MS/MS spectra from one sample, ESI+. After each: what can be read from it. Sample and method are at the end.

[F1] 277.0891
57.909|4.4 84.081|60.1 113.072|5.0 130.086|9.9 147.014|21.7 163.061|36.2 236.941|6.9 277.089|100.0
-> By mass alone: 130.086 C6H12NO2+, 84.081 C5H10N+. Possible markers: 84.081 (lysine or pipecolate immonium). Retention 20 s.

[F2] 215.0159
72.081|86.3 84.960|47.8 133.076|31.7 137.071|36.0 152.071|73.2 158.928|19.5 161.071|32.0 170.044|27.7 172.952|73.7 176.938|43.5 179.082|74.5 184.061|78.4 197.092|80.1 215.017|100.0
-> No annotation. Retention 21 s.

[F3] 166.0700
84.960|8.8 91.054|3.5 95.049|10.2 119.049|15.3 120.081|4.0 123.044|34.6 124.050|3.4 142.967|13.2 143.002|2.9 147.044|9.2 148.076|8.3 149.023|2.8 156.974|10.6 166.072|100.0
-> By mass alone: 120.081 C8H10N+, 91.054 C7H7+. Retention 21 s.

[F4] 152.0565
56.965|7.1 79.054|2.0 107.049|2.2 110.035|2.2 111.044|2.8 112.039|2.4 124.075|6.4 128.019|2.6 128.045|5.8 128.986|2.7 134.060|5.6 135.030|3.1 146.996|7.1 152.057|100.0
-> Neutral losses: NH3 to 135.030. Ion formula probably C5H6N5O+. A better scan would help confirm this. Retention 23 s.

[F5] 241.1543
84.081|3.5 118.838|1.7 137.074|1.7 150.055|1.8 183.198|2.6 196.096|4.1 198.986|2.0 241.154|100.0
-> Neutral losses: C2H7N to 196.096. Likely formula C12H20N2O3 ([M+H]+, ion C12H21N2O3+). Retention 24 s.

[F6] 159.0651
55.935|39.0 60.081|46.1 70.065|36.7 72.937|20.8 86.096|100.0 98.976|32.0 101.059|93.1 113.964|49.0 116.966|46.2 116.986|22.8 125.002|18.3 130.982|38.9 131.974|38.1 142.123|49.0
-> By mass alone: 101.059 C5H9O2+. Retention 24 s.

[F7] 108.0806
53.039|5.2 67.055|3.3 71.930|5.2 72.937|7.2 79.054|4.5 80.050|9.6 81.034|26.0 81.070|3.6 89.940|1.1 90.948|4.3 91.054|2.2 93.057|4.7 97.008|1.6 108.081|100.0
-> Neutral losses: HCN to 81.070, C2H4 to 80.050. The ion is C7H10N+. Retention 25 s.

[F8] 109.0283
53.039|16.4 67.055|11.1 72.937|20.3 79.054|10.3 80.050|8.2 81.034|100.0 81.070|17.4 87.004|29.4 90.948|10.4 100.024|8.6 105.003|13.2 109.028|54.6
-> Neutral losses: CO to 81.034. The ion is C6H5O2+. A better scan would help confirm this. Retention 27 s.
Possible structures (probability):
- 1,4-benzoquinone, O=C1C=CC(=O)C=C1 as [M+H]+, p=24%
- 5-Hydroxymethyl-2-furancarboxaldehyde, O=Cc1ccc(CO)o1 as [M+H-H2O]+, p=9%
- 1,2-Benzoquinone, O=C1C=CC=CC1=O as [M+H]+, p=5%
- something else, p=62%

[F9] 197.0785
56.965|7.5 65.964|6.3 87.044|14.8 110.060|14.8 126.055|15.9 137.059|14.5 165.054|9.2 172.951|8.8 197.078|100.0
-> Ion formula probably C8H14NaO4+. Another ion of the same compound would help confirm this. Retention 28 s.

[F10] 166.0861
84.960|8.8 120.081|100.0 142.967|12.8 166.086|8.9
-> Neutral losses: CH2O2 to 120.081. Likely Phenylalanine, NC(Cc1ccccc1)C(=O)O (C9H11NO2, [M+H]+). Retention 29 s.
Possible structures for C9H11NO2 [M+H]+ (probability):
- Phenylalanine, NC(Cc1ccccc1)C(=O)O, p=90%
- something else, p=10%

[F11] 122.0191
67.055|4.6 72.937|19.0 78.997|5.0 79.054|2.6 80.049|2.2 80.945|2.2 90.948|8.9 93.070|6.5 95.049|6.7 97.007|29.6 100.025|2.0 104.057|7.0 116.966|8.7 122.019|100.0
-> No annotation. Retention 30 s.

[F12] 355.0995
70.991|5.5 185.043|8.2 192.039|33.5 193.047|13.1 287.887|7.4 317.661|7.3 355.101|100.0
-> Neutral losses: C6H10O5 to 193.047. [M+Na]+ of C14H20O9; a weak lead is Leonuriside A, COc1cc(O)cc(OC)c1OC1OC(CO)C(O)C(O)C1O or something close to it. Retention 33 s.
Possible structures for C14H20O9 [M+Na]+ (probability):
- Leonuriside A, COc1cc(O)cc(OC)c1OC1OC(CO)C(O)C(O)C1O, p=16%
- Koaburaside, COc1cc(OC2OC(CO)C(O)C(O)C2O)cc(OC)c1O, p=10%
- something else, p=74%

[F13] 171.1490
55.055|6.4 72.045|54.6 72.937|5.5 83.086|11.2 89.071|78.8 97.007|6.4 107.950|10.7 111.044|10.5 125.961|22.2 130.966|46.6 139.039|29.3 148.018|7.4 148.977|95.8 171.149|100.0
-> Ion formula probably C9H19N2O+. Retention 33 s.

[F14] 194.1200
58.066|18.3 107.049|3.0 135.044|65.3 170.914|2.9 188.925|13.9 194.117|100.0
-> Likely formula C11H15NO2 ([M+H]+, ion C11H16NO2+). Retention 34 s.
Possible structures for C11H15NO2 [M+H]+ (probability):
- Butyl 4-aminobenzoate, CCCCOC(=O)c1ccc(N)cc1, p=30%
- pentyl pyridine-4-carboxylate, CCCCCOC(=O)c1ccncc1, p=7%
- something else, p=63%

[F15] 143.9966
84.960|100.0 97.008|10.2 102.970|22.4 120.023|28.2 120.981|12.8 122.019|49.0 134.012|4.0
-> Reads as inorganic or metal-containing ion. A better scan would help confirm this. Retention 35 s.

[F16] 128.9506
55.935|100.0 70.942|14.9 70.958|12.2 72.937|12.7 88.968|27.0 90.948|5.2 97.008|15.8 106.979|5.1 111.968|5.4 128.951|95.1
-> Reads as inorganic or metal-containing ion. Retention 35 s.

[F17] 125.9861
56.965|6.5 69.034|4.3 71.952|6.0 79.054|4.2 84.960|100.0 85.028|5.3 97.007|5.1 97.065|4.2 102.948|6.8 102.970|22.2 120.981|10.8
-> Likely calcium adduct ion: CaC3H4NO2+. Retention 36 s.

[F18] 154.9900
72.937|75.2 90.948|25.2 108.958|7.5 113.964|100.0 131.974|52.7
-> Reads as inorganic or metal-containing ion. Retention 36 s.

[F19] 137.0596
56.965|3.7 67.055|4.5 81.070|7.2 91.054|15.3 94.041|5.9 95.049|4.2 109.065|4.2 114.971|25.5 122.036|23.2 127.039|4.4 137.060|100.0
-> Neutral losses: CO to 109.065, C2H2O to 95.049, CH2O2 to 91.054. The ion is C8H9O2+. Retention 45 s.

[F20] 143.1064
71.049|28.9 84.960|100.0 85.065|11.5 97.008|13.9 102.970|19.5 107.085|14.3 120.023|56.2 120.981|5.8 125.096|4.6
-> Neutral losses: 2 H2O to 107.085. The ion is C8H15O2+. Much of the strong signal is not assigned to this ion. Retention 47 s.

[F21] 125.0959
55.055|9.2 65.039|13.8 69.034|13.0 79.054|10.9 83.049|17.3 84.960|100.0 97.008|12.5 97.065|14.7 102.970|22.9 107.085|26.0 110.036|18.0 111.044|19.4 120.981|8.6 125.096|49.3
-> Neutral losses: H2O to 107.085, C2H4 to 97.065, C3H6 to 83.049, C4H8 to 69.034. Ion formula probably C8H13O+. Much of the strong signal is not assigned to this ion. Retention 47 s.

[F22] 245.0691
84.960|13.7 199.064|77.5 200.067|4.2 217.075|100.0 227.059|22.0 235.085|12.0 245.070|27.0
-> Reads as metal adduct ion. Retention 49 s.

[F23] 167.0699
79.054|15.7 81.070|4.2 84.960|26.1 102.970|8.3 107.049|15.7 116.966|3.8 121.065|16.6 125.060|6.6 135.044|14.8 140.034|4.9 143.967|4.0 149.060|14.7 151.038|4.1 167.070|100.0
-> Neutral losses: H2O to 149.060, CH4O to 135.044, CH2O2 to 121.065, C2H4O2 to 107.049. The ion is C9H11O3+. Retention 51 s.

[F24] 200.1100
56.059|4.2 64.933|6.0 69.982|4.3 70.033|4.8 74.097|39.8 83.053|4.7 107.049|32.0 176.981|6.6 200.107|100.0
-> By mass alone: 74.097 C4H12N+. Candidate ion formulas, none certain: C10H18NOS+, score 0.44. Retention 57 s.

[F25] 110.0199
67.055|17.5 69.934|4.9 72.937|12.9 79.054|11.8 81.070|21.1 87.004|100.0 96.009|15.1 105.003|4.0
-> No confident match or formula. Retention 58 s.

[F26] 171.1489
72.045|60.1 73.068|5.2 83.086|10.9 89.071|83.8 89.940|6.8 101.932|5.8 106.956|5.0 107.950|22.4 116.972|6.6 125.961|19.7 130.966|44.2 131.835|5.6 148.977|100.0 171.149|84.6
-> Ion formula probably C9H19N2O+. Retention 64 s.

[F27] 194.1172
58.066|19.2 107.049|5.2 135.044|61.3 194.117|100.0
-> Neutral losses: C3H9N to 135.044. Likely formula C11H16NO2 ([M]+, ion C11H16NO2+). Retention 64 s.
Possible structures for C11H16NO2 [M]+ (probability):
- (4-carboxyphenyl)methyl-trimethylazanium, C[N+](C)(C)Cc1ccc(C(=O)O)cc1, p=54%
- (3-carboxyphenyl)methyl-trimethylazanium, C[N+](C)(C)Cc1cccc(C(=O)O)c1, p=6%
- something else, p=40%

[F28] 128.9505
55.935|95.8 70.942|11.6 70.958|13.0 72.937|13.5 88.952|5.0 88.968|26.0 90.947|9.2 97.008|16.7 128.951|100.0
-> Reads as inorganic or metal-containing ion. Retention 65 s.

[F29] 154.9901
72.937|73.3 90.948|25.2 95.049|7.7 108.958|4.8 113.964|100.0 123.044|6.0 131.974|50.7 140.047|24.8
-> Reads as inorganic or metal-containing ion. Retention 67 s.

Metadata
Organism or sample type: Homo sapiens
Instrument: Q Exactive
Treatment: sleep restriction/sleep loss
Material: stool
Method: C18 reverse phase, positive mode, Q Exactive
Extract: ethanol-water (9:1)
Time: visit 2
Dataset: ONR Primary - Stool
